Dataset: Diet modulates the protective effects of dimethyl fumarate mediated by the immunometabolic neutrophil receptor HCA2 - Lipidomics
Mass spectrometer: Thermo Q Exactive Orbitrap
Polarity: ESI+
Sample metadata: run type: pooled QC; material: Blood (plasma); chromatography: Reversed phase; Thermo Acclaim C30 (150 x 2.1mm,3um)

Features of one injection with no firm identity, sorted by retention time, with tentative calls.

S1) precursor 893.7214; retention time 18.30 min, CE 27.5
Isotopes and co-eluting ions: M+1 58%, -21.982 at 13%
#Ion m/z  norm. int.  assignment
91.9527  46
155.0125  9
171.0092  9
319.2264  42
613.4780  23  C37H66NaO5+
637.4795  26  C39H66NaO5+
638.9875  12
893.7219  100  C55H98NaO7+ precursor
Best ion formula, uncertain: C55H98NaO7+. Likely class: Glycerolipids.

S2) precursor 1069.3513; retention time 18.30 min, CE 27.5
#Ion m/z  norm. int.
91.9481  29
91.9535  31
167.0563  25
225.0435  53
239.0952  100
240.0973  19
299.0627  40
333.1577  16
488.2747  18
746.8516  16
Reads as siloxane background ion.

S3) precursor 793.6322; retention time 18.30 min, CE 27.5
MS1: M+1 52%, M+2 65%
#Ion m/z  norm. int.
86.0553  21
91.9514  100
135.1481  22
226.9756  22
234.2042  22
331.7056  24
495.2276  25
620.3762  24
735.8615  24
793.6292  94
Composition C49H86NaO6+; not identified further. This scan alone may not settle the call. Much of the strong signal is not assigned to this ion.

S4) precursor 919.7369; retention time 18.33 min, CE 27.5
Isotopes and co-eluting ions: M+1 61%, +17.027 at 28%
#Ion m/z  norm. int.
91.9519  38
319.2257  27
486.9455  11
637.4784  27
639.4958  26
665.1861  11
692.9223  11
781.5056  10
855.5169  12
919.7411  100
Composition C57H100NaO7+; not identified further. This scan alone may not settle the call.

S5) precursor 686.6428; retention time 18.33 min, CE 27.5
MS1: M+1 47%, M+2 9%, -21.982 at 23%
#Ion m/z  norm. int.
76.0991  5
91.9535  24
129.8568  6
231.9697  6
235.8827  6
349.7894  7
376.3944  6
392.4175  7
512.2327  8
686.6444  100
Best ion formula, uncertain: C43H85NNaO3+. Another ion of the same compound would help confirm this.

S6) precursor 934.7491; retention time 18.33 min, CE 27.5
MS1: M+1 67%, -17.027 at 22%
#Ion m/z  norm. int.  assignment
68.9696  25
81.0698  38  C6H9+
91.0545  46  C7H7+
91.9483  69
91.9546  95
109.1018  51  C8H13+
181.8928  35
337.2760  100  C21H37O3+
623.5042  92
623.7463  35
Best ion formula, uncertain: C57H101NNaO7+. Another ion of the same compound would help confirm this.

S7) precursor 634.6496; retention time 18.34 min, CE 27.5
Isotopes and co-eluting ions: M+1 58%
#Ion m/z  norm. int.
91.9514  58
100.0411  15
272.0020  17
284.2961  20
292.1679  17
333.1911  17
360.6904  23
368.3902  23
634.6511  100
Best ion formula, uncertain: C42H84NO2+.

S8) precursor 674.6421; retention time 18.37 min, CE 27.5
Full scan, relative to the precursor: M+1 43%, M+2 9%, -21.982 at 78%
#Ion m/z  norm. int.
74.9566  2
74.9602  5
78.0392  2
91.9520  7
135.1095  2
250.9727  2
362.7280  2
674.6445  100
Composition C42H85NNaO3+; not identified further. Another ion of the same compound would help confirm this.

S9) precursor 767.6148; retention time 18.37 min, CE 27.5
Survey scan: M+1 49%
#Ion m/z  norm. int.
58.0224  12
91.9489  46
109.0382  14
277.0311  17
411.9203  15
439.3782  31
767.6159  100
Composition C47H84NaO6+; not identified further. This scan alone may not settle the call.

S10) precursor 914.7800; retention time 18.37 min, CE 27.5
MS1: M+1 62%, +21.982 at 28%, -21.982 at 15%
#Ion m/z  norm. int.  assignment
81.0702  39  C6H9+
91.9520  100
95.0859  29  C7H11+
109.1014  30  C8H13+
121.1016  35  C9H13+
334.6571  31
451.0170  29
601.5194  57  C39H69O4+
615.5002  41  C39H67O5+
617.5126  45  C39H69O5+
Composition C57H104NO7+; not identified further. This scan alone may not settle the call.

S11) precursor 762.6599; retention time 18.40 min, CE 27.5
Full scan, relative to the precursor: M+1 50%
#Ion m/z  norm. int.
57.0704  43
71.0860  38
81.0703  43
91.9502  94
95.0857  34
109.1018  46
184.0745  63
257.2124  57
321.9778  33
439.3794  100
By mass alone: 109.1018 C8H13+, 95.0857 C7H11+, 81.0703 C6H9+, 71.0860 C5H11+, 57.0704 C4H9+.

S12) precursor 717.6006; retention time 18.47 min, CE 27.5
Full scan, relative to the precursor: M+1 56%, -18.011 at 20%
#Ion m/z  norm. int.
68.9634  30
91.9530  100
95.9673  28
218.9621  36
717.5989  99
Composition C43H82NaO6+; not identified further. Another ion of the same compound would help confirm this. Much of the strong signal is not assigned to this ion.

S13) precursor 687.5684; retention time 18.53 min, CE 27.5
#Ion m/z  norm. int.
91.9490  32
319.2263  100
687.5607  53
Probably CE 18:2;O, C45H76O3, as [M+Na]+. This scan alone may not settle the call. The spectrum may be mixed.

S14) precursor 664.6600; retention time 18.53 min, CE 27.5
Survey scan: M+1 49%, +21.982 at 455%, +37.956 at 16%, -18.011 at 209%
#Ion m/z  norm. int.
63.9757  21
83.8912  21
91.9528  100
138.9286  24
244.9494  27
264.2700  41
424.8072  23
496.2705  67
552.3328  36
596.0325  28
Best ion formula, uncertain: C43H86NO3+. This scan alone may not settle the call. Much of the strong signal is not assigned to this ion.

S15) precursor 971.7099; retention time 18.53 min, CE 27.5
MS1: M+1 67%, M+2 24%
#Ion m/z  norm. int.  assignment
79.0543  9  C6H7+
81.0701  12  C6H9+
91.9507  8
95.0857  10  C7H11+
351.2310  7
643.4711  34
647.5068  8
669.4877  29
691.4720  19
971.7122  100  C63H96NaO6+ precursor
Best ion formula, uncertain: C63H96NaO6+.

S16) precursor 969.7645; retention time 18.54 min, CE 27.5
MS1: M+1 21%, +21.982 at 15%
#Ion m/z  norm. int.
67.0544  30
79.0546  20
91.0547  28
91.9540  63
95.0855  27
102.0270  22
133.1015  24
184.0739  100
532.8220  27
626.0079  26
By mass alone: 133.1015 C10H13+, 95.0855 C7H11+, 91.0547 C7H7+, 79.0546 C6H7+, 67.0544 C5H7+. Often a marker: 91.0547 (benzyl or tropylium); isomers are possible.

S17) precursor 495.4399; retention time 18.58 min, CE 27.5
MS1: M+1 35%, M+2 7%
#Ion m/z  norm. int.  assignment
57.0703  100  C4H9+
69.0702  29  C5H9+
71.0858  90  C5H11+
81.0701  49  C6H9+
83.0857  29  C6H11+
85.1014  65  C6H13+
95.0858  89  C7H11+
109.1016  56  C8H13+
211.2062  35  C14H27O+
495.4421  66  C31H59O4+ precursor
Best ion formula, uncertain: C31H59O4+.

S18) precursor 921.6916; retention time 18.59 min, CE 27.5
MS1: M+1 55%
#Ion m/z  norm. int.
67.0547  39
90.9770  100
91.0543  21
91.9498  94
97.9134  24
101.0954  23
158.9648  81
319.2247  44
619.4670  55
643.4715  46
Best ion formula, uncertain: C59H94NaO6+. This scan alone may not settle the call.

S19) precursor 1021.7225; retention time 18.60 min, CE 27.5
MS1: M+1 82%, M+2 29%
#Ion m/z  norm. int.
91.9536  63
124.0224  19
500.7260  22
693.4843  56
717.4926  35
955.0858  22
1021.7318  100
Composition C67H98NaO6+; not identified further. Another ion of the same compound would help confirm this.

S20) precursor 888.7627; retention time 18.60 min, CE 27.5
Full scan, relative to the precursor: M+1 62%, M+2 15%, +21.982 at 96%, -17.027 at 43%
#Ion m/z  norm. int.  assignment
67.0548  56  C5H7+
81.0702  100  C6H9+
91.9489  97
91.9537  54
95.0856  68  C7H11+
99.0810  49  C6H11O+
575.5005  69  C37H67O4+
682.7769  52
728.2318  54
Ion C55H102NO7+, likely [M+NH4]+ of C55H98O7; structure open. Likely class: Glycerolipids. This scan alone may not settle the call.

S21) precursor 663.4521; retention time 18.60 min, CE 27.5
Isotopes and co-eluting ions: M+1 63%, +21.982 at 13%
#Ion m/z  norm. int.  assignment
91.9484  15
91.9542  16
96.0803  9
134.0706  8
439.2047  25  C26H32O4P+
449.0115  10
453.7808  10
495.2666  100  C30H40O4P+ (C12H24 lost)
551.3304  41  C34H48O4P+ (C8H16 lost)
607.3914  17  C38H56O4P+ (C4H8 lost)
Tentatively Tris(2,4-di-tert-butylphenyl)phosphate, CC(C)(C)c1ccc(OP(=O)(Oc2ccc(C(C)(C)C)cc2C(C)(C)C)Oc2ccc(C(C)(C)C)cc2C(C)(C)C)c(C(C)(C)C)c1 (C42H63O4P, [M+H]+). This scan alone may not settle the call.
Chance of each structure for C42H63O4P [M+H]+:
Tris(2,4-di-tert-butylphenyl)phosphate, CC(C)(C)c1ccc(OP(=O)(Oc2ccc(C(C)(C)C)cc2C(C)(C)C)Oc2ccc(C(C)(C)C)cc2C(C)(C)C)c(C(C)(C)C)c1, p=64%
tris(3,5-ditert-butylphenyl) phosphate, CC(C)(C)c1cc(OP(=O)(Oc2cc(C(C)(C)C)cc(C(C)(C)C)c2)Oc2cc(C(C)(C)C)cc(C(C)(C)C)c2)cc(C(C)(C)C)c1, p=6%
none of these, p=30%

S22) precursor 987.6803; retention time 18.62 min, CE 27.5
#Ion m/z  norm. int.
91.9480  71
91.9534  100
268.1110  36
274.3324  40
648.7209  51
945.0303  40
Best ion formula, uncertain: C63H96KO6+. Another ion of the same compound would help confirm this. Much of the strong signal is not assigned to this ion.

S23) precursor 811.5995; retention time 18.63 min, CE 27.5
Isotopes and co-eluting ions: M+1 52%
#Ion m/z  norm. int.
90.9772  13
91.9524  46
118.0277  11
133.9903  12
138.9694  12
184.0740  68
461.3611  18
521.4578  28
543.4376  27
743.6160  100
Best ion formula, uncertain: C46H85NO8P+. What was isolated is the M+1 isotope of that ion.

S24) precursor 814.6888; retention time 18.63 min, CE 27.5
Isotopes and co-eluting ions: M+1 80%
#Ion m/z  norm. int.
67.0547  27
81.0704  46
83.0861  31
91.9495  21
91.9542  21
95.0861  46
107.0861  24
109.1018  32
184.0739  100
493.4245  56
By mass alone: 109.1018 C8H13+, 107.0861 C8H11+, 95.0861 C7H11+, 83.0861 C6H11+, 81.0704 C6H9+, 67.0547 C5H7+.

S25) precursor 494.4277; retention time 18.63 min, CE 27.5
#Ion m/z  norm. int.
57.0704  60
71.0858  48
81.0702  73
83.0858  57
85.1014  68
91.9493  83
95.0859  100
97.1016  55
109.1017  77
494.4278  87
Best ion formula, uncertain: C31H57O4+.

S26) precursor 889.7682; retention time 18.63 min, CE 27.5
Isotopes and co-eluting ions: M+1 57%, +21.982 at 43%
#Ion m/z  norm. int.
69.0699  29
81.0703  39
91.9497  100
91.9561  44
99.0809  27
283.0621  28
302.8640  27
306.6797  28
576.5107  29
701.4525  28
Composition C55H102NO7+; not identified further. What was isolated is the M+1 isotope of that ion.

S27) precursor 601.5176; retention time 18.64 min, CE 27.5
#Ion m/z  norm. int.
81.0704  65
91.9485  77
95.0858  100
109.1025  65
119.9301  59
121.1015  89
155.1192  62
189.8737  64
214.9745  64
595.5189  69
Best ion formula, uncertain: C39H69O4+. The call may need more than this one scan. Much of the strong signal is not assigned to this ion.

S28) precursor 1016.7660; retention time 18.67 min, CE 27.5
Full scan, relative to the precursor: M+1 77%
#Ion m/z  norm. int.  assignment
79.0546  31  C6H7+
91.0545  46  C7H7+
91.9498  100
95.0858  38  C7H11+
105.0701  47  C8H9+
119.0860  50  C9H11+
158.9640  35
203.1796  35  C15H23+
226.9520  57
308.2945  42  C20H38NO+
Composition C67H102NO6+; not identified further. Likely class: Glycerolipids. This scan alone may not settle the call.

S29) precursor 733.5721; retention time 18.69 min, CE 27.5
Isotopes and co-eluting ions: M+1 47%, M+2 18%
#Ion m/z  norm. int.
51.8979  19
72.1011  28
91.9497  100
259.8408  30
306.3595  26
Composition C43H82KO6+; not identified further. Another ion of the same compound would help confirm this. Much of the strong signal is not assigned to this ion.

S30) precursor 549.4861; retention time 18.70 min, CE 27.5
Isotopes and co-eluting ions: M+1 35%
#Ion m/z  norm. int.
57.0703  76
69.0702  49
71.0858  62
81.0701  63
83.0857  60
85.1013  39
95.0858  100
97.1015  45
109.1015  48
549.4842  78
Ranked ion formulas (unconfirmed): C35H65O4+ (92% of fragment height). If C35H65O4+: main product ions: 109.1015 C8H13+, 97.1015 C7H13+, 95.0858 C7H11+, 85.1013 C6H13+, 83.0857 C6H11+, 81.0701 C6H9+, 71.0858 C5H11+, 69.0702 C5H9+, 57.0703 C4H9+.
